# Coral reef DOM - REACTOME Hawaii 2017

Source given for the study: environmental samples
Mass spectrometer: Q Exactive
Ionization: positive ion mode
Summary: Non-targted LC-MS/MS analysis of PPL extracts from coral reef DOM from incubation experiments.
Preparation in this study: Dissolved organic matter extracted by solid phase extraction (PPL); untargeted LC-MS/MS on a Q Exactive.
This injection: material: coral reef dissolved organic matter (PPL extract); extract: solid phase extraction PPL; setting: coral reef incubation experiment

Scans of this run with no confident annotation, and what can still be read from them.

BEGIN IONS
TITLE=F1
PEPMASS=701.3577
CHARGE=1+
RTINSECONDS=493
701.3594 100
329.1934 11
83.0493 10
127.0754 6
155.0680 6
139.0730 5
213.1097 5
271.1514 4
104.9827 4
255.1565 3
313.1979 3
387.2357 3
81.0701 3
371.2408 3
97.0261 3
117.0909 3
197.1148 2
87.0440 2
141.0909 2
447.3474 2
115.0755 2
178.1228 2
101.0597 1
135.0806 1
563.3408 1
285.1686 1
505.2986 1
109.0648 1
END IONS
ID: Low-mass fragments fit 135.0806 C9H11O+, 127.0754 C7H11O2+, 115.0755 C6H11O2+, 109.0648 C7H9O+, 101.0597 C5H9O2+, 87.0440 C4H7O2+, 83.0493 C5H7O+, 81.0701 C6H9+.

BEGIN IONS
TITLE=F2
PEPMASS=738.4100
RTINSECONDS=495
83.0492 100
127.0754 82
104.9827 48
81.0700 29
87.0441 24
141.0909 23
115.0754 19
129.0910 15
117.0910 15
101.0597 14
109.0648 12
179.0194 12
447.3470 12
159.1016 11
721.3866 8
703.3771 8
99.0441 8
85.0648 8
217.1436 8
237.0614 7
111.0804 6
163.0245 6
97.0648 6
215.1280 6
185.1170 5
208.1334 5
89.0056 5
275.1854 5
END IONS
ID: Low-mass fragments fit 159.1016 C8H15O3+, 141.0909 C8H13O2+, 129.0910 C7H13O2+, 127.0754 C7H11O2+, 117.0910 C6H13O2+, 115.0754 C6H11O2+, 111.0804 C7H11O+, 109.0648 C7H9O+, 101.0597 C5H9O2+, 99.0441 C5H7O2+, 97.0648 C6H9O+, 87.0441 C4H7O2+, 85.0648 C5H9O+, 83.0492 C5H7O+, 81.0700 C6H9+.

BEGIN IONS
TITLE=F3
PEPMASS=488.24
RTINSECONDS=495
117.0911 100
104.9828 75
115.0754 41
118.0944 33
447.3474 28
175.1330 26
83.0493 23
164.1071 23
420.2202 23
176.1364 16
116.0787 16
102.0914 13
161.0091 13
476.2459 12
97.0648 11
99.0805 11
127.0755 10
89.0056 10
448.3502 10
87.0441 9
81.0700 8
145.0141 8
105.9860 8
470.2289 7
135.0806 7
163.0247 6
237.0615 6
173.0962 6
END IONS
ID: Low-mass fragments fit 164.1071 C10H14NO+, 135.0806 C9H11O+, 127.0755 C7H11O2+, 117.0911 C6H13O2+, 115.0754 C6H11O2+, 102.0914 C5H12NO+, 99.0805 C6H11O+, 97.0648 C6H9O+, 87.0441 C4H7O2+, 83.0493 C5H7O+, 81.0700 C6H9+.

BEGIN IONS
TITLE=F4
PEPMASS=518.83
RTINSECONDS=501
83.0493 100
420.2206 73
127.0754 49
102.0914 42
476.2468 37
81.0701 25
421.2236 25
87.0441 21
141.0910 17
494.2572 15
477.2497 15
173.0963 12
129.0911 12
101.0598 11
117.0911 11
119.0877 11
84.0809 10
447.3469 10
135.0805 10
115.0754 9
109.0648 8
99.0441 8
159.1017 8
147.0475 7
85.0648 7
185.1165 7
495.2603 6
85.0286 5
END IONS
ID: Low-mass fragments fit 159.1017 C8H15O3+, 141.0910 C8H13O2+, 135.0805 C9H11O+, 129.0911 C7H13O2+, 127.0754 C7H11O2+, 117.0911 C6H13O2+, 115.0754 C6H11O2+, 109.0648 C7H9O+, 102.0914 C5H12NO+, 101.0598 C5H9O2+, 99.0441 C5H7O2+, 87.0441 C4H7O2+, 85.0648 C5H9O+, 85.0286 C4H5O2+, 84.0809 C5H10N+, 83.0493 C5H7O+, 81.0701 C6H9+.

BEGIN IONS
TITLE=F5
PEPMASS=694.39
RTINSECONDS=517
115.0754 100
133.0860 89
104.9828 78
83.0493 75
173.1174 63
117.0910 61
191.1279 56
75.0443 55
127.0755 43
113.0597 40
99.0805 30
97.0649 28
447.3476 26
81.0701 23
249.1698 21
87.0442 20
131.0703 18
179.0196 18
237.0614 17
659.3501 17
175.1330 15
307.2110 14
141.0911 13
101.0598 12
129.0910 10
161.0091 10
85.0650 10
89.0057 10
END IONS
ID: Low-mass fragments fit 173.1174 C9H17O3+, 141.0911 C8H13O2+, 133.0860 C6H13O3+, 131.0703 C6H11O3+, 129.0910 C7H13O2+, 127.0755 C7H11O2+, 117.0910 C6H13O2+, 115.0754 C6H11O2+, 113.0597 C6H9O2+, 101.0598 C5H9O2+, 99.0805 C6H11O+, 97.0649 C6H9O+, 87.0442 C4H7O2+, 85.0650 C5H9O+, 83.0493 C5H7O+, 81.0701 C6H9+, 75.0443 C3H7O2+. Possible markers: 133.0860 (polyethylene glycol unit).

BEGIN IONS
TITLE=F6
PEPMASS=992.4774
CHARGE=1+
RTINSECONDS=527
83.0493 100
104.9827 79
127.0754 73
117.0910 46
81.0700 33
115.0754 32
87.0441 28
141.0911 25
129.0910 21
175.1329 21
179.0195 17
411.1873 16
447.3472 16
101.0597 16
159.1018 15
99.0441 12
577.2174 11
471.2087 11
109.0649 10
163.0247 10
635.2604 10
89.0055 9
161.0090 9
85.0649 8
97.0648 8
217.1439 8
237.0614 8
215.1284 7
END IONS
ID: Low-mass fragments fit 159.1018 C8H15O3+, 141.0911 C8H13O2+, 129.0910 C7H13O2+, 127.0754 C7H11O2+, 117.0910 C6H13O2+, 115.0754 C6H11O2+, 109.0649 C7H9O+, 101.0597 C5H9O2+, 99.0441 C5H7O2+, 97.0648 C6H9O+, 87.0441 C4H7O2+, 85.0649 C5H9O+, 83.0493 C5H7O+, 81.0700 C6H9+.

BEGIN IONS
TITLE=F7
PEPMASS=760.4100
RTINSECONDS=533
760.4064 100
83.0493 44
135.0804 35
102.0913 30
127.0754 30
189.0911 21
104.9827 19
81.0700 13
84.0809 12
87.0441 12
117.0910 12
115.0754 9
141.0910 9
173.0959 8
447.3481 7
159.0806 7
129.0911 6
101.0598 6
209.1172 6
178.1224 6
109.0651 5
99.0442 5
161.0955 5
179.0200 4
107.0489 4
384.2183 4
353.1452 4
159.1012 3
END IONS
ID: Low-mass fragments fit 141.0910 C8H13O2+, 135.0804 C9H11O+, 129.0911 C7H13O2+, 127.0754 C7H11O2+, 117.0910 C6H13O2+, 115.0754 C6H11O2+, 109.0651 C7H9O+, 102.0913 C5H12NO+, 101.0598 C5H9O2+, 99.0442 C5H7O2+, 87.0441 C4H7O2+, 84.0809 C5H10N+, 83.0493 C5H7O+, 81.0700 C6H9+. Possible markers: 84.0809 (lysine or pipecolate immonium).

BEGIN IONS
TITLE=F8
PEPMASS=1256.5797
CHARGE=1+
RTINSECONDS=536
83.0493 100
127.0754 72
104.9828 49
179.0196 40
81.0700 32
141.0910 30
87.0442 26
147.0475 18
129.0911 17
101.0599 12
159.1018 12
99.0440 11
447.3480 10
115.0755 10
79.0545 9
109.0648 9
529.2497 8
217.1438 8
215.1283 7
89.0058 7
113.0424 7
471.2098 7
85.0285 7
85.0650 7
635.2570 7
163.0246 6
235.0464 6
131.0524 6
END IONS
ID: Low-mass fragments fit 159.1018 C8H15O3+, 141.0910 C8H13O2+, 129.0911 C7H13O2+, 127.0754 C7H11O2+, 115.0755 C6H11O2+, 109.0648 C7H9O+, 101.0599 C5H9O2+, 99.0440 C5H7O2+, 87.0442 C4H7O2+, 85.0650 C5H9O+, 85.0285 C4H5O2+, 83.0493 C5H7O+, 81.0700 C6H9+, 79.0545 C6H7+.

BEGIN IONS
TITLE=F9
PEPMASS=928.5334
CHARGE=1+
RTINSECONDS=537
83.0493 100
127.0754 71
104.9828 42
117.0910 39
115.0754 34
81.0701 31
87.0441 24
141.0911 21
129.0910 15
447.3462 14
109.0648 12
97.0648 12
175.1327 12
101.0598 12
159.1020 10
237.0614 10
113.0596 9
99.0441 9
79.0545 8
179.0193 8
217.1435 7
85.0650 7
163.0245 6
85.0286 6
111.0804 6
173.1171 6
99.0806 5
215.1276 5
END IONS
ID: Low-mass fragments fit 159.1020 C8H15O3+, 141.0911 C8H13O2+, 129.0910 C7H13O2+, 127.0754 C7H11O2+, 117.0910 C6H13O2+, 115.0754 C6H11O2+, 111.0804 C7H11O+, 109.0648 C7H9O+, 101.0598 C5H9O2+, 99.0806 C6H11O+, 99.0441 C5H7O2+, 97.0648 C6H9O+, 87.0441 C4H7O2+, 85.0650 C5H9O+, 85.0286 C4H5O2+, 83.0493 C5H7O+, 81.0701 C6H9+, 79.0545 C6H7+.

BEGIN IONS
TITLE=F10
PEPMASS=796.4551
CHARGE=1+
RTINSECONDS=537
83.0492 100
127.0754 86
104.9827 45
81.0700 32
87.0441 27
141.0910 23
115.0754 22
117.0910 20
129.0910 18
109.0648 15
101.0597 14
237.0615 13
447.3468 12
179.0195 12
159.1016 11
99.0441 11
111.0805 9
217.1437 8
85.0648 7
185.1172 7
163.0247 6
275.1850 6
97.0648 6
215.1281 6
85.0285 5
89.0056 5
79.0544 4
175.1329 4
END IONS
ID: Low-mass fragments fit 159.1016 C8H15O3+, 141.0910 C8H13O2+, 129.0910 C7H13O2+, 127.0754 C7H11O2+, 117.0910 C6H13O2+, 115.0754 C6H11O2+, 111.0805 C7H11O+, 109.0648 C7H9O+, 101.0597 C5H9O2+, 99.0441 C5H7O2+, 97.0648 C6H9O+, 87.0441 C4H7O2+, 85.0648 C5H9O+, 85.0285 C4H5O2+, 83.0492 C5H7O+, 81.0700 C6H9+.

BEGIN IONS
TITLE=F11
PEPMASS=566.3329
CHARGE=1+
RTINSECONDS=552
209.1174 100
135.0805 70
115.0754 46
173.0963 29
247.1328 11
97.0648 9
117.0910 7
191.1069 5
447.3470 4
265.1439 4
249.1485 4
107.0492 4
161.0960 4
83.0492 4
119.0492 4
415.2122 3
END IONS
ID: Low-mass fragments fit 135.0805 C9H11O+, 117.0910 C6H13O2+, 115.0754 C6H11O2+, 97.0648 C6H9O+.

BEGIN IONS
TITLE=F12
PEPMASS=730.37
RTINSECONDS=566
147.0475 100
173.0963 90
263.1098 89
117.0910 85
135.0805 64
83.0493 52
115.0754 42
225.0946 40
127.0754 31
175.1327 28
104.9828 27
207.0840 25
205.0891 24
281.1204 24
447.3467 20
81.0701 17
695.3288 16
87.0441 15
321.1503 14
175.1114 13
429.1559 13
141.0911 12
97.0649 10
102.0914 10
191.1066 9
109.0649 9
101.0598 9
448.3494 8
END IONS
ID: Low-mass fragments fit 141.0911 C8H13O2+, 135.0805 C9H11O+, 127.0754 C7H11O2+, 117.0910 C6H13O2+, 115.0754 C6H11O2+, 109.0649 C7H9O+, 102.0914 C5H12NO+, 101.0598 C5H9O2+, 97.0649 C6H9O+, 87.0441 C4H7O2+, 83.0493 C5H7O+, 81.0701 C6H9+.

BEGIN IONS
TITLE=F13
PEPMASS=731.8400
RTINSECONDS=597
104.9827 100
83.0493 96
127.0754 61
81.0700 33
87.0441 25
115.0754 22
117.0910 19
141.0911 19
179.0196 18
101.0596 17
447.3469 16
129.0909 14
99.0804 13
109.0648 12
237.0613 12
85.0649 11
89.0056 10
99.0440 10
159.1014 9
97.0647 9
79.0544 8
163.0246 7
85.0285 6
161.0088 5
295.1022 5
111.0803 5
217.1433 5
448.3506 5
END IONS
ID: Low-mass fragments fit 141.0911 C8H13O2+, 127.0754 C7H11O2+, 117.0910 C6H13O2+, 115.0754 C6H11O2+, 109.0648 C7H9O+, 99.0804 C6H11O+, 99.0440 C5H7O2+, 97.0647 C6H9O+, 87.0441 C4H7O2+, 85.0649 C5H9O+, 85.0285 C4H5O2+, 83.0493 C5H7O+, 81.0700 C6H9+, 79.0544 C6H7+.

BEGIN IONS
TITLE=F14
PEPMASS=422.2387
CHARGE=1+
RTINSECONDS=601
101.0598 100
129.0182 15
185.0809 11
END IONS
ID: Low-mass fragments fit 101.0598 C5H9O2+.

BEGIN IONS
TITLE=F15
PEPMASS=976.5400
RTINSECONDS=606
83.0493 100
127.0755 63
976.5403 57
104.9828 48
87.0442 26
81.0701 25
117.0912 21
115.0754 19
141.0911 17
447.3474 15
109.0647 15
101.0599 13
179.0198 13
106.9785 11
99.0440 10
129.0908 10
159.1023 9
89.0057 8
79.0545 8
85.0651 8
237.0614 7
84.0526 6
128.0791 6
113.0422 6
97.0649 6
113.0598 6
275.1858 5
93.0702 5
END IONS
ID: Low-mass fragments fit 159.1023 C8H15O3+, 141.0911 C8H13O2+, 127.0755 C7H11O2+, 117.0912 C6H13O2+, 115.0754 C6H11O2+, 113.0598 C6H9O2+, 101.0599 C5H9O2+, 97.0649 C6H9O+, 87.0442 C4H7O2+, 85.0651 C5H9O+, 83.0493 C5H7O+, 81.0701 C6H9+, 79.0545 C6H7+.

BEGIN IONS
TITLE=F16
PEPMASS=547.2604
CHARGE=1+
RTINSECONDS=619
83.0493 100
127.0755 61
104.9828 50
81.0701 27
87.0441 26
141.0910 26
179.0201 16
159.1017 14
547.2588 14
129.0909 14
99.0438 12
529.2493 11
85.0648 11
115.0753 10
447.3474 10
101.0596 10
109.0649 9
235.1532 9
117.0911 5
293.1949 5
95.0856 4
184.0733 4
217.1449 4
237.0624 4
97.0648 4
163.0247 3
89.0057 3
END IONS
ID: Low-mass fragments fit 159.1017 C8H15O3+, 141.0910 C8H13O2+, 127.0755 C7H11O2+, 109.0649 C7H9O+, 101.0596 C5H9O2+, 87.0441 C4H7O2+, 85.0648 C5H9O+, 83.0493 C5H7O+, 81.0701 C6H9+.

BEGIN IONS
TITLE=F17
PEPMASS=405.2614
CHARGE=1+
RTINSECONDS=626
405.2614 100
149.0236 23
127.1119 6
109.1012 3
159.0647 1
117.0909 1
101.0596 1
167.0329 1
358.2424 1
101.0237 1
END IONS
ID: Low-mass fragments fit 127.1119 C8H15O+, 109.1012 C8H13+.

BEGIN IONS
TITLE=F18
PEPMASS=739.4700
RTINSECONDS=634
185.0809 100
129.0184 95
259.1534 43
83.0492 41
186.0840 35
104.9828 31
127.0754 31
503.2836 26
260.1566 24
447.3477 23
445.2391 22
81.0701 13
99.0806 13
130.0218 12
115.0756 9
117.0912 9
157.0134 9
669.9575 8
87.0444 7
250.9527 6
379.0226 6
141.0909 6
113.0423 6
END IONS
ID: Low-mass fragments fit 157.0134 C6H5O5+, 129.0184 C5H5O4+, 127.0754 C7H11O2+, 117.0912 C6H13O2+, 115.0756 C6H11O2+, 99.0806 C6H11O+, 87.0444 C4H7O2+, 83.0492 C5H7O+, 81.0701 C6H9+.

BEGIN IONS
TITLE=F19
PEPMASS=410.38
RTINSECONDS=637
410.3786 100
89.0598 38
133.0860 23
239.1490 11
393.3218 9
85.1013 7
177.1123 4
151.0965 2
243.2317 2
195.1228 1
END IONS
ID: Low-mass fragments fit 133.0860 C6H13O3+, 89.0598 C4H9O2+, 85.1013 C6H13+. Possible markers: 133.0860 (polyethylene glycol unit), 89.0598 (polyethylene glycol unit).
